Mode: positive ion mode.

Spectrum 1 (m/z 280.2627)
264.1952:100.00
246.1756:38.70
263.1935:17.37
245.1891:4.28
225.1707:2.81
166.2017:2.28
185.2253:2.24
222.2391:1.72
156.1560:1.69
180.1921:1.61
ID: Tentative composition C18H34NO+. Some main peaks are unassigned, so the spectrum may be mixed. Observed at 6.0 min.

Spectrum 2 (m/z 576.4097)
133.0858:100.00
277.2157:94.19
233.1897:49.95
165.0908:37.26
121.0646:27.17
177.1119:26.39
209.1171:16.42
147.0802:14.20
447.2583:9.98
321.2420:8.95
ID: [M+NH4]+ of C30H54O9; best candidate, uncertain: Anapoe-X-114, CC(C)(C)CC(C)(C)c1ccc(OCCOCCOCCOCCOCCOCCOCCOCCO)cc1. Likely class: Benzene and substituted derivatives. Confidence 0.61. Observed at 6.1 min.
Structure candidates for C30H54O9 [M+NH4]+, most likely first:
- 61% Anapoe-X-114, CC(C)(C)CC(C)(C)c1ccc(OCCOCCOCCOCCOCCOCCOCCOCCO)cc1
- 39% other
Peak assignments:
- 447.2583 = C22H39O9+
- 277.2157 = C18H29O2+
- 233.1897 = C16H25O+
- 209.1171 = C12H17O3+
- 177.1119 = C8H17O4+
- 165.0908 = C10H13O2+
- 147.0802 = C10H11O+
- 133.0858 = C6H13O3+
- 121.0646 = C8H9O+

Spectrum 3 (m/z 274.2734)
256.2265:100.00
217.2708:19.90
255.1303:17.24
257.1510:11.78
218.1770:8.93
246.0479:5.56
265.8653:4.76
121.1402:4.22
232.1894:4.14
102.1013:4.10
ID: Tentative composition C16H36NO2+. Some main peaks are unassigned, so the spectrum may be mixed. Observed at 6.3 min.

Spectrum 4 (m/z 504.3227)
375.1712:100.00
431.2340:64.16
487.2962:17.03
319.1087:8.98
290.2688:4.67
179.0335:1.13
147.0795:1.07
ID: Tentative composition C29H47NO4P+. Confidence 0.59. Observed at 6.3 min.
Structure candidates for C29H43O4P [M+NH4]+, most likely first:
- 47% CC(C)(C)c1cc2c(c(C(C)(C)C)c1)OP(=O)(O)Oc1c(cc(C(C)(C)C)cc1C(C)(C)C)C2
- 53% other
Peak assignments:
- 487.2962 = C29H44O4P+ (loss of NH3)
- 431.2340 = C25H36O4P+ (loss of C4H11N)
- 375.1712 = C21H28O4P+
- 319.1087 = C17H20O4P+

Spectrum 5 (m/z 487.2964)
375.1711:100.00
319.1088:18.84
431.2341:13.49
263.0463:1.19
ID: [M+H]+ of C29H43O4P; best candidate, uncertain: CC(C)(C)c1cc2c(c(C(C)(C)C)c1)OP(=O)(O)Oc1c(cc(C(C)(C)C)cc1C(C)(C)C)C2. Likely class: Organic phosphoric acids and derivatives. Confidence 0.54. Observed at 6.3 min.
Structure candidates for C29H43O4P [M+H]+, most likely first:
- 54% CC(C)(C)c1cc2c(c(C(C)(C)C)c1)OP(=O)(O)Oc1c(cc(C(C)(C)C)cc1C(C)(C)C)C2
- 4% CC(C)(C)c1ccc2c(C(C)(C)C)c1Cc1c(C(C)(C)C)ccc(c1C(C)(C)C)OP(=O)(O)O2
- 4% COP1(=O)Oc2c(cc(C(C)(C)C)cc2C(C)(C)C)-c2cc(C(C)(C)C)cc(C(C)(C)C)c2O1
- 4% CC(C)(C)c1cc2c(c(C(C)(C)C)c1)Cc1c(cc(C(C)(C)C)cc1C(C)(C)C)OP(=O)(O)O2
- 34% other
Peak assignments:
- 431.2341 = C25H36O4P+ (loss of C4H8)
- 375.1711 = C21H28O4P+
- 319.1088 = C17H20O4P+

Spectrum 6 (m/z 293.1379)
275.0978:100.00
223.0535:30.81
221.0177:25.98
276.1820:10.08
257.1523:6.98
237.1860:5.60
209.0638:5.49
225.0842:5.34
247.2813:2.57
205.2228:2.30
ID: The ion is C16H21O5+. This scan alone may not settle the call. Some main peaks are unassigned, so the spectrum may be mixed. Observed at 6.3 min.

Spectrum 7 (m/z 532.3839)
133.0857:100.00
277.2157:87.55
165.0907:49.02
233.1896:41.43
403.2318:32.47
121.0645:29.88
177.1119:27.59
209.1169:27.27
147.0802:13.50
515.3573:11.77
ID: [M+NH4]+ of C28H50O8, probably CC(C)(C)CC(C)(C)c1ccc(OCCOCCOCCOCCOCCOCCOCCO)cc1. Confidence 0.73. Observed at 6.2 min.
Structure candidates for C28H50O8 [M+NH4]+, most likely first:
- 73% CC(C)(C)CC(C)(C)c1ccc(OCCOCCOCCOCCOCCOCCOCCO)cc1
- 27% other
Peak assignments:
- 515.3573 = C28H51O8+ (loss of NH3)
- 403.2318 = C20H35O8+
- 277.2157 = C18H29O2+
- 233.1896 = C16H25O+
- 209.1169 = C12H17O3+
- 165.0907 = C10H13O2+
- 147.0802 = C10H11O+
- 121.0645 = C8H9O+

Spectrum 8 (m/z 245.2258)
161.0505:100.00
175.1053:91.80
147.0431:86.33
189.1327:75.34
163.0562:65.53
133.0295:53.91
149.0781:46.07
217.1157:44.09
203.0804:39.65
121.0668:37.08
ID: The ion is C18H29+. This scan alone may not settle the call. Some main peaks are unassigned, so the spectrum may be mixed. Observed at 6.1 min.

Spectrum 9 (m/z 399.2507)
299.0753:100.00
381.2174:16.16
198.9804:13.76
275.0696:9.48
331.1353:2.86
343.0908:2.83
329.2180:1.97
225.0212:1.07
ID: Tentative composition C18H40O7P+. This scan alone may not settle the call. Some main peaks are unassigned, so the spectrum may be mixed. Observed at 6.1 min.

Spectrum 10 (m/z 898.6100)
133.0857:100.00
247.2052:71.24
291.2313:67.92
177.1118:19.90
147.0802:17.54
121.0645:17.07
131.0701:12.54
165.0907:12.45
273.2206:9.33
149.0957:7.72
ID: [M+NH4]+ of C45H84O16; a weak lead is CCCCCCCCCc1ccc(OCCOCCOCCOCCOCCOCCOCCOCCOCCOCCOCCOCCOCCOCCOCCO)cc1 or something close to it. Confidence 0.52. Observed at 6.3 min.
Structure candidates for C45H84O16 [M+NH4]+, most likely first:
- 25% CCCCCCCCCc1ccc(OCCOCCOCCOCCOCCOCCOCCOCCOCCOCCOCCOCCOCCOCCOCCO)cc1
- 4% CCCCCC(C)(CC)c1ccc(OCCOCCOCCOCCOCCOCCOCCOCCOCCOCCOCCOCCOCCOCCOCCO)cc1
- 71% other
Peak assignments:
- 291.2313 = C19H31O2+
- 273.2206 = C19H29O+
- 247.2052 = C17H27O+
- 177.1118 = C8H17O4+
- 165.0907 = C10H13O2+
- 149.0957 = C10H13O+
- 147.0802 = C10H11O+
- 133.0857 = C6H13O3+
- 131.0701 = C6H11O3+
- 121.0645 = C8H9O+

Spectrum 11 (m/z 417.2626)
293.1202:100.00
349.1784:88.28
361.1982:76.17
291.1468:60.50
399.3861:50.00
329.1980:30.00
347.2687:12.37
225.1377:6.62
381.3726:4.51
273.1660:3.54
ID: The ion is C25H37O5+. This scan alone may not settle the call. Some main peaks are unassigned, so the spectrum may be mixed. Observed at 6.3 min.

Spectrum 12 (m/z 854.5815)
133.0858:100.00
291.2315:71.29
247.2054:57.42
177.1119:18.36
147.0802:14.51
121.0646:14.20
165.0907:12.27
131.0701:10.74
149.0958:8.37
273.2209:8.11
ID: [M+NH4]+ of C43H80O15; a weak lead is CCCCCCCCCc1ccc(OCCOCCOCCOCCOCCOCCOCCOCCOCCOCCOCCOCCOCCOCCO)cc1 or something close to it. Confidence 0.52. Observed at 6.3 min.
Structure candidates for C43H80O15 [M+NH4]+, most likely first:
- 23% CCCCCCCCCc1ccc(OCCOCCOCCOCCOCCOCCOCCOCCOCCOCCOCCOCCOCCOCCO)cc1
- 4% CCC(C)CCC(CC)c1ccc(OCCOCCOCCOCCOCCOCCOCCOCCOCCOCCOCCOCCOCCOCCO)cc1
- 3% CCCCCCC(C)(C)c1ccc(OCCOCCOCCOCCOCCOCCOCCOCCOCCOCCOCCOCCOCCOCCO)cc1
- 70% other
Peak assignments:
- 291.2315 = C19H31O2+
- 273.2209 = C19H29O+
- 247.2054 = C17H27O+
- 177.1119 = C8H17O4+
- 165.0907 = C10H13O2+
- 149.0958 = C10H13O+
- 147.0802 = C10H11O+
- 133.0858 = C6H13O3+
- 131.0701 = C6H11O3+
- 121.0646 = C8H9O+

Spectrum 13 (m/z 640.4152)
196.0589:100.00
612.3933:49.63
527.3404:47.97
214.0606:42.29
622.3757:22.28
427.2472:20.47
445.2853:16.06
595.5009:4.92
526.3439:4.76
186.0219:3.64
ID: The ion is C33H58N3O9+. This scan alone may not settle the call. Observed at 6.0 min.

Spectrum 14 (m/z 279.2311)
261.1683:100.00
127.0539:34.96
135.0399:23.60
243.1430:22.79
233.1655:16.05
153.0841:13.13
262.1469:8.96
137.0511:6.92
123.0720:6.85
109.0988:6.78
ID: The ion is C18H31O2+. This scan alone may not settle the call. Some main peaks are unassigned, so the spectrum may be mixed. Observed at 5.9 min.

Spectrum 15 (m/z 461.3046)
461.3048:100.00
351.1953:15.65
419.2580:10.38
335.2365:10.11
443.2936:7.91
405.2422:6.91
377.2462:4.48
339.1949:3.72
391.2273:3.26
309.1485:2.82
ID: Precursor loses H2O to 443.2936, C3H6 to 419.2580, C4H8 to 405.2422. Candidate ion formulas, none certain: C31H41O3+ (score 0.90, explains 95%). Assuming C31H41O3+: assigned ions: 443.2936 C31H39O2+, 419.2580 C28H35O3+, 405.2422 C27H33O3+, 377.2462 C26H33O2+, 351.1953 C23H27O3+, 339.1949 C22H27O3+, 335.2365 C24H31O+, 309.1485 C20H21O3+. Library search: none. Observed at 6.1 min.

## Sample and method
Source given for the study: soil microbial community
MS platform: LTQ Orbitrap Velos Pro
Treatment: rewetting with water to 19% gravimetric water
Material: arid grassland soil
Method: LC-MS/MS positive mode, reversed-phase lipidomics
Time: 180 min after wet-up
Project: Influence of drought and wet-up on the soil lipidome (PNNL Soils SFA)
